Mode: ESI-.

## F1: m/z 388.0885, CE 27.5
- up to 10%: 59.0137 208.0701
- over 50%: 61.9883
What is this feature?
Ion formula probably C15H18NO11-. Confidence 0.59.

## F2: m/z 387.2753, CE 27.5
- up to 10%: 71.0139 [C3H3O2-] 116.9544 122.8870 196.0909
- 10 to 50%: 61.9883
- over 50%: 59.0138 [C2H3O2-]
Annotation?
Ion formula probably C21H39O6-. Confidence 0.79.

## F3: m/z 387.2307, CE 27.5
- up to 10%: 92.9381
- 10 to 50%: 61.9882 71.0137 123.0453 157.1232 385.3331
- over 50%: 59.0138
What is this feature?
Fragments with one fitting formula: 123.0453 C7H7O2-, 71.0137 C3H3O2-, 59.0138 C2H3O2-. Ranked ion formulas (unconfirmed): C20H36O5P- 0.17.

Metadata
Source given for the study: Arundina graminifolia
Acquired on: Q Exactive
Data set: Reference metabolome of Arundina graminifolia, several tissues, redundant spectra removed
